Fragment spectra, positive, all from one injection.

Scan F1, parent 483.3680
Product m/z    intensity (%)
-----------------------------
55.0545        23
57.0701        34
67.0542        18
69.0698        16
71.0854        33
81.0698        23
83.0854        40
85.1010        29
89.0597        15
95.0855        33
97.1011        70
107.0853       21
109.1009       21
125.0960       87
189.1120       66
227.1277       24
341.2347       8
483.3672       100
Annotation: Tentative formulas, best first: C28H51O6+ 0.89. The first would be C28H50O6 as [M+H]+. Under C28H51O6+: main product ions: 227.1277 C12H19O4+, 189.1120 C9H17O4+, 125.0960 C8H13O+, 109.1009 C8H13+, 107.0853 C8H11+, 97.1011 C7H13+, 95.0855 C7H11+, 85.1010 C6H13+, 83.0854 C6H11+, 81.0698 C6H9+, 71.0854 C5H11+, 69.0698 C5H9+, 67.0542 C5H7+, 57.0701 C4H9+, 55.0545 C4H7+. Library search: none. tR 518 s.

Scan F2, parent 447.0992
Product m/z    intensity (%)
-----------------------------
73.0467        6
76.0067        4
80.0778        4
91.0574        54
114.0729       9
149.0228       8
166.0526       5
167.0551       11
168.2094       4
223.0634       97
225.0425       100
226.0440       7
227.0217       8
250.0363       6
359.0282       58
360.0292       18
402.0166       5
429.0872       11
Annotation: Reads as siloxane background ion. Estimated probability 0.95. tR 518 s.

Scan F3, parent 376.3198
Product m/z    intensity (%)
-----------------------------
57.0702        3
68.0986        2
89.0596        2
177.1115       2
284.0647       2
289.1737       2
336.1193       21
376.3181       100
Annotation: Low-mass fragments fit 89.0596 C4H9O2+, 57.0702 C4H9+. No confident formula. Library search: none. tR 519 s.

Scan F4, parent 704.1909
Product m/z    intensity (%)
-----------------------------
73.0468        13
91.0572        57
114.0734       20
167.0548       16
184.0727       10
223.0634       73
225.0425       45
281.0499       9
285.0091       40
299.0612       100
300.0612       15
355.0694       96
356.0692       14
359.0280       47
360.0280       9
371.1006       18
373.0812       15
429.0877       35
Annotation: Reads as siloxane background ion. Estimated probability 0.95. tR 520 s.

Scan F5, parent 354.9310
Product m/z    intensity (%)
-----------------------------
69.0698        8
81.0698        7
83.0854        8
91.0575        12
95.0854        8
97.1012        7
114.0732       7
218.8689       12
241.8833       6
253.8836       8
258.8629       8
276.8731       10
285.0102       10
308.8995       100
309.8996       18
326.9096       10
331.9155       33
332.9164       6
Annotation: Reads as inorganic or metal-containing ion. Estimated probability 0.80. tR 522 s.

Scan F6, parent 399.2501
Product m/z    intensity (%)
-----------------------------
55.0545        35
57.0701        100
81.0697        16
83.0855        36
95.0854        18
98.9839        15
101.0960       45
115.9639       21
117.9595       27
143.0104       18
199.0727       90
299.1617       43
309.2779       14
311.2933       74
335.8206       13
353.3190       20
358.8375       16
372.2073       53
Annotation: [M+H]+ of C18H39O7P, probably Tri(butoxyethyl)phosphate, CCCCOCCOP(=O)(OCCOCCCC)OCCOCCCC. Likely class: Organic phosphoric acids and derivatives. Estimated probability 0.89. tR 524 s.
Annotated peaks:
- m/z 55.0545 C4H7+
- m/z 57.0701 C4H9+ (piece *CCCC)
- m/z 81.0697 C6H9+
- m/z 83.0855 C6H11+
- m/z 95.0854 C7H11+
- m/z 98.9839 H4O4P+
- m/z 101.0960 C6H13O+ (piece *CCOCCCC)
- m/z 143.0104 C2H8O5P+
- m/z 199.0727 C6H16O5P+
- m/z 299.1617 C12H28O6P+ (piece *OP(=O)(OCCOCCCC)OCCOCCCC)
Chance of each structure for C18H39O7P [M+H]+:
- Tri(butoxyethyl)phosphate, CCCCOCCOP(=O)(OCCOCCCC)OCCOCCCC 0.89
- something else 0.11

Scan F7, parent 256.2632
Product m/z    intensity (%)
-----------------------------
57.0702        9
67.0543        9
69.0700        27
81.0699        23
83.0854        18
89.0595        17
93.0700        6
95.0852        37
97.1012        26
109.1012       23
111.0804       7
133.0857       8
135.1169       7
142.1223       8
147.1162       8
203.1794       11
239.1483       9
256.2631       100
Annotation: Ion C16H34NO+, likely [M+H]+ of C16H33NO; structure open. Estimated probability 0.72. tR 524 s.
Annotated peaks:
- m/z 57.0702 C4H9+
- m/z 67.0543 C5H7+
- m/z 69.0700 C5H9+
- m/z 81.0699 C6H9+
- m/z 83.0854 C6H11+
- m/z 93.0700 C7H9+
- m/z 95.0852 C7H11+
- m/z 97.1012 C7H13+
- m/z 109.1012 C8H13+
- m/z 111.0804 C7H11O+
- m/z 135.1169 C10H15+
- m/z 142.1223 C8H16NO+
- m/z 256.2631 C16H34NO+ precursor
Chance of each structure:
- Palmitamide, CCCCCCCCCCCCCCCC(N)=O as [M+H]+ 0.30
- hexadec-9-en-2-one, CCCCCCC=CCCCCCCC(C)=O as [M+NH4]+ 0.03
- something else 0.67

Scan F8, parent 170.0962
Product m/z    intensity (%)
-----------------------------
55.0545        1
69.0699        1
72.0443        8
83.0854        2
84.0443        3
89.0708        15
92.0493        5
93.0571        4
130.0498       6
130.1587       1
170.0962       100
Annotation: The ion is C12H12N+. tR 525 s.

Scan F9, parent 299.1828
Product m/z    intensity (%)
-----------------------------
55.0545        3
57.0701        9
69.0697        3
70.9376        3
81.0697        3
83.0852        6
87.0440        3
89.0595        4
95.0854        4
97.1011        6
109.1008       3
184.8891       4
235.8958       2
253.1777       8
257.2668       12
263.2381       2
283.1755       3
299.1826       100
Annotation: Tentative composition C14H28NaO5+. This scan alone may not settle the call. Estimated probability 0.69. tR 527 s.
Annotated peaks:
- m/z 55.0545 C4H7+
- m/z 57.0701 C4H9+
- m/z 69.0697 C5H9+
- m/z 81.0697 C6H9+
- m/z 83.0852 C6H11+
- m/z 87.0440 C4H7O2+
- m/z 89.0595 C4H9O2+
- m/z 95.0854 C7H11+
- m/z 97.1011 C7H13+
- m/z 109.1008 C8H13+
- m/z 253.1777 C13H26NaO3+ (loss of CH2O2)
- m/z 299.1826 C14H28NaO5+ precursor
Chance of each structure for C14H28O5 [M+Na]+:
- 2,3,14-trihydroxytetradecanoic acid, O=C(O)C(O)C(O)CCCCCCCCCCCO 0.12
- something else 0.88

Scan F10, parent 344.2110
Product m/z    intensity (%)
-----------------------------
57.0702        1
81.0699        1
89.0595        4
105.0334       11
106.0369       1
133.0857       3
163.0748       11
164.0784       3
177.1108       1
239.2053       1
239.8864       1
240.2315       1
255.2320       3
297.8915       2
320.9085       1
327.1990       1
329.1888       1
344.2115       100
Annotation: Low-mass fragments fit 133.0857 C6H13O3+, 89.0595 C4H9O2+, 81.0699 C6H9+, 57.0702 C4H9+. Possible markers: 133.0857 (polyethylene glycol unit), 89.0595 (polyethylene glycol unit). No confident formula. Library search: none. tR 529 s.

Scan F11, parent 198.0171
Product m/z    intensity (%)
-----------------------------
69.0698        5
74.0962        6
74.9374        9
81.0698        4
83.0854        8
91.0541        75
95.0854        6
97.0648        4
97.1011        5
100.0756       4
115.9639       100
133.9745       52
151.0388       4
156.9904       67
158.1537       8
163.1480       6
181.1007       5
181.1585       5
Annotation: No confident formula. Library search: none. tR 530 s.

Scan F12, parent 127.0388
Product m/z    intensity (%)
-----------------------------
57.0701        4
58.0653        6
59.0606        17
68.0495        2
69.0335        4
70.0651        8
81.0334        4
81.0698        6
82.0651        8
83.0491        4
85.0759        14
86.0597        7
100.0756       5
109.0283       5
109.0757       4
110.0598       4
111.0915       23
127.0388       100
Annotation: Mass differences fit H2O to 109.0283, CO2 to 83.0491, CH2O2 to 81.0334. Low-mass fragments fit 109.0283 C6H5O2+, 83.0491 C5H7O+, 81.0334 C5H5O+, 69.0335 C4H5O+. No confident formula. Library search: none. tR 530 s.

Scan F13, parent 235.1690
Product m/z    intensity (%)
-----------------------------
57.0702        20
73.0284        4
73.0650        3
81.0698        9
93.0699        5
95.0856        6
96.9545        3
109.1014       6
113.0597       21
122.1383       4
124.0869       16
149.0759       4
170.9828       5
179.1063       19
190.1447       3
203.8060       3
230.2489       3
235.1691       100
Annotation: Ion C15H23O2+, likely [M+H]+ of C15H22O2; structure open. Estimated probability 0.86. tR 530 s.
Annotated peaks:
- m/z 57.0702 C4H9+
- m/z 73.0284 C3H5O2+
- m/z 73.0650 C4H9O+
- m/z 81.0698 C6H9+
- m/z 93.0699 C7H9+
- m/z 95.0856 C7H11+
- m/z 109.1014 C8H13+
- m/z 113.0597 C6H9O2+
- m/z 179.1063 C11H15O2+ (loss of C4H8)
- m/z 235.1691 C15H23O2+ precursor
Chance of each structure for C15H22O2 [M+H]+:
- 3,5-Ditert-butyl-4-hydroxybenzaldehyde, CC(C)(C)c1cc(C=O)cc(C(C)(C)C)c1O 0.32
- 3,5-Di-tert-butylsalicylaldehyde, CC(C)(C)c1cc(C=O)c(O)c(C(C)(C)C)c1 0.09
- something else 0.59

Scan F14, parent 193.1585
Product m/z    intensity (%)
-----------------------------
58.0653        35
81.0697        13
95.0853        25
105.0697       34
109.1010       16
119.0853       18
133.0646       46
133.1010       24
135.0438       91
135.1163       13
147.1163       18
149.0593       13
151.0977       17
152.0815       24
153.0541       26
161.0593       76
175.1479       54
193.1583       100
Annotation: The ion is C13H21O+. tR 530 s.

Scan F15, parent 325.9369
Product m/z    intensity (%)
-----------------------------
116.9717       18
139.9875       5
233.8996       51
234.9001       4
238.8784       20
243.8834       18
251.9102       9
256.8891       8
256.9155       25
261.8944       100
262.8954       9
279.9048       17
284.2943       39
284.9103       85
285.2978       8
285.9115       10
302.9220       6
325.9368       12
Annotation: Reads as inorganic or metal-containing ion. Estimated probability 0.80. tR 531 s.

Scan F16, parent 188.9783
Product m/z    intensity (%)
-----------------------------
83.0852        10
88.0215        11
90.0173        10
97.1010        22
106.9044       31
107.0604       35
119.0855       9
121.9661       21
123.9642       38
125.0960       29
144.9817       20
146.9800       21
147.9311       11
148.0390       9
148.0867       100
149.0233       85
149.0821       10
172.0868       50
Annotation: Reads as inorganic or metal-containing ion. This scan alone may not settle the call. Estimated probability 0.78. tR 531 s.

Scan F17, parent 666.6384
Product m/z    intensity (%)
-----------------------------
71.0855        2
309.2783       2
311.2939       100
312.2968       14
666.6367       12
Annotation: Tentative composition C42H84NO4+. Estimated probability 0.64. tR 532 s.
Annotated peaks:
- m/z 311.2939 C20H39O2+
- m/z 666.6367 C42H84NO4+ precursor
Chance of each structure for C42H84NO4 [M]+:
- dimethylbis[2-(octadecanoyloxy)ethyl]azanium, CCCCCCCCCCCCCCCCCC(=O)OCC[N+](C)(C)CCOC(=O)CCCCCCCCCCCCCCCCC 0.30
- something else 0.70

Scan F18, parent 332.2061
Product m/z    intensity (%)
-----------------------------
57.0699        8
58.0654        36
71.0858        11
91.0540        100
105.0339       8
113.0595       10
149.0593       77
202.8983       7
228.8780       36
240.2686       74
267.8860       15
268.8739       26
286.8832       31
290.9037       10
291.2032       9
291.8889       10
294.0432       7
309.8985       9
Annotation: Tentative composition C16H30NO6+. This spectrum alone may not be enough to confirm it. Estimated probability 0.67. tR 533 s.
Annotated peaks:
- m/z 57.0699 C4H9+
- m/z 58.0654 C3H8N+
- m/z 71.0858 C5H11+
- m/z 91.0540 C7H7+
- m/z 105.0339 C7H5O+
- m/z 113.0595 C6H9O2+
- m/z 149.0593 C9H9O2+

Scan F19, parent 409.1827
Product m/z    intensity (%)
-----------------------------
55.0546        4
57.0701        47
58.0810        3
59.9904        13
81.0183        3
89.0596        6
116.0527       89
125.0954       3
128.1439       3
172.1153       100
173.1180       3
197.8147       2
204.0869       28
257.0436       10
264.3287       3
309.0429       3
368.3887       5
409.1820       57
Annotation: Tentative composition C19H30NaO8+. Another ion of the same compound would help confirm this. Some main peaks are unassigned, so the spectrum may be mixed. tR 535 s.

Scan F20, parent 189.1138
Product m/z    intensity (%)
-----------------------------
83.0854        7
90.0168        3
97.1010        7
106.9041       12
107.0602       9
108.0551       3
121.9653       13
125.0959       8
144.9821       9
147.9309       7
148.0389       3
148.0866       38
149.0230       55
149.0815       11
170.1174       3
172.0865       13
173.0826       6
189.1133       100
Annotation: Tentative composition C10H13N4+. tR 537 s.

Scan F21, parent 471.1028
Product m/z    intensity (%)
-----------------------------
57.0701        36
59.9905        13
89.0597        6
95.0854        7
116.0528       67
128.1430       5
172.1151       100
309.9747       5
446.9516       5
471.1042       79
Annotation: Probably not a sample metabolite as such: aluminium adduct ion, AlC17H25O12Na+. Estimated probability 0.61. tR 537 s.

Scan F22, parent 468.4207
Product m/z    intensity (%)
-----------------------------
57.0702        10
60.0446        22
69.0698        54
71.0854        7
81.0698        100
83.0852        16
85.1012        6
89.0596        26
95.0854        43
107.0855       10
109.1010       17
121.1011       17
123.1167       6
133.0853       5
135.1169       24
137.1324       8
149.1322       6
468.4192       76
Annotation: Tentative composition C32H54NO+. Estimated probability 0.88. tR 538 s.
Annotated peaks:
- m/z 57.0702 C4H9+
- m/z 60.0446 C2H6NO+
- m/z 69.0698 C5H9+
- m/z 71.0854 C5H11+
- m/z 81.0698 C6H9+
- m/z 83.0852 C6H11+
- m/z 85.1012 C6H13+
- m/z 95.0854 C7H11+
- m/z 107.0855 C8H11+
- m/z 109.1010 C8H13+
- m/z 121.1011 C9H13+
- m/z 123.1167 C9H15+
- m/z 135.1169 C10H15+
- m/z 137.1324 C10H17+
- m/z 149.1322 C11H17+
- m/z 468.4192 C32H54NO+ precursor

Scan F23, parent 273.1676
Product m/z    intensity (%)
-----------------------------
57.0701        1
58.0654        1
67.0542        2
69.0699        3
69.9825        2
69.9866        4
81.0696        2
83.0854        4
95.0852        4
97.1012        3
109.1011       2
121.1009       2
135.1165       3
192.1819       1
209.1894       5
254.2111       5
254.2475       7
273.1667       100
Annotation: Low-mass fragments fit 135.1165 C10H15+, 121.1009 C9H13+, 109.1011 C8H13+, 97.1012 C7H13+, 95.0852 C7H11+, 83.0854 C6H11+, 81.0696 C6H9+, 69.0699 C5H9+, 67.0542 C5H7+, 58.0654 C3H8N+, 57.0701 C4H9+. No confident formula. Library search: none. tR 541 s.

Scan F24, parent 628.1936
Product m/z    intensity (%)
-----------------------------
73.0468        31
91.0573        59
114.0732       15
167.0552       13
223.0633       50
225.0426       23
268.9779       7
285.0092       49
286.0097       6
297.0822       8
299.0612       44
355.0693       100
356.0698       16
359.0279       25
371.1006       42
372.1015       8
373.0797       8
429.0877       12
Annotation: Reads as siloxane background ion. Estimated probability 0.95. tR 542 s.

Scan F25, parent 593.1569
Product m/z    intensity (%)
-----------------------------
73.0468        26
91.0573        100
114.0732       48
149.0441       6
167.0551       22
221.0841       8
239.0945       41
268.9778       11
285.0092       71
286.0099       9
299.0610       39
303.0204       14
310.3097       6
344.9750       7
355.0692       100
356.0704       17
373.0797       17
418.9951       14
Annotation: Reads as siloxane background ion. Estimated probability 0.95. tR 543 s.

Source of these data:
Acquired on: Q Exactive
Study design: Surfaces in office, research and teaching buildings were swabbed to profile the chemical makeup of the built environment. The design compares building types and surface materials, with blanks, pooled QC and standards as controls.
Method: C18 positive ESI Q Exactive Plus
Run type: blank
Study: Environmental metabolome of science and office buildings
Keywords: built environment
